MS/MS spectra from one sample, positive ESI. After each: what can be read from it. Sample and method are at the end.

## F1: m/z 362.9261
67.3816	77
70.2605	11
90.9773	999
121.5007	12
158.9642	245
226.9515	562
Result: Likely inorganic or metal-containing ion. Retention time: 924 s.

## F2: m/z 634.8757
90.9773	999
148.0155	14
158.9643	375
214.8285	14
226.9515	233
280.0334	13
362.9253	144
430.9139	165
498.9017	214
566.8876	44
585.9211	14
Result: Likely inorganic or metal-containing ion. Retention time: 925 s.

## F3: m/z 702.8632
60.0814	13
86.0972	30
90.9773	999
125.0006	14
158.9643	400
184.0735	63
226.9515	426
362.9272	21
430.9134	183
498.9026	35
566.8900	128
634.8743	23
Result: Likely salt cluster ion: C10H10O20Na11+. Retention time: 926 s.

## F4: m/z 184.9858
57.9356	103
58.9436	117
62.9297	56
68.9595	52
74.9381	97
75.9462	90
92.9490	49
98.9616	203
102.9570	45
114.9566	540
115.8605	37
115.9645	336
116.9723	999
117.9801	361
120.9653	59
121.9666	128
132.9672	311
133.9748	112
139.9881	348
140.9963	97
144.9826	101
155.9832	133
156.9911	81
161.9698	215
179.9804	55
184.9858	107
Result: Likely inorganic or metal-containing ion. Retention time: 927 s.

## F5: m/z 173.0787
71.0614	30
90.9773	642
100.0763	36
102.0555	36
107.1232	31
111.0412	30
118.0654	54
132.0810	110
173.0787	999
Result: No confident match or formula. Retention time: 927 s.

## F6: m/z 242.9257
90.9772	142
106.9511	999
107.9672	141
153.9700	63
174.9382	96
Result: Likely inorganic or metal-containing ion. Retention time: 928 s.

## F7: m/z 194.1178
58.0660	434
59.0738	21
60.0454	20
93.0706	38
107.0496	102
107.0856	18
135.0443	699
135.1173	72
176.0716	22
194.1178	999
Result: [M]+ of C11H16NO2; best candidate, uncertain: (4-carboxyphenyl)methyl-trimethylazanium, C[N+](C)(C)Cc1ccc(C(=O)O)cc1. Retention time: 929 s.
Ranked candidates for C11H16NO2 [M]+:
- (4-carboxyphenyl)methyl-trimethylazanium, C[N+](C)(C)Cc1ccc(C(=O)O)cc1 (57%)
- (3-carboxyphenyl)methyl-trimethylazanium, C[N+](C)(C)Cc1cccc(C(=O)O)c1 (6%)
- something else (37%)
Peaks:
- 58.0660 C3H8N+
- 93.0706 C7H9+
- 107.0496 C7H7O+
- 135.0443 C8H7O2+
- 135.1173 C10H15+
- 194.1178 C11H16NO2+ precursor

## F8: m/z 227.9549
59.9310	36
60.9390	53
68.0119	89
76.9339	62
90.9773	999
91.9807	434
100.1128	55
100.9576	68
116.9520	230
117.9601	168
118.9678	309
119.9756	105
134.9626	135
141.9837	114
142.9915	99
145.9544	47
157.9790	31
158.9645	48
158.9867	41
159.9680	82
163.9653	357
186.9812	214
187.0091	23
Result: Likely inorganic or metal-containing ion. Retention time: 929 s.

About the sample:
Acquired on: Q Exactive
Method: C18 positive, Q Exactive Plus
Run type: blank
Data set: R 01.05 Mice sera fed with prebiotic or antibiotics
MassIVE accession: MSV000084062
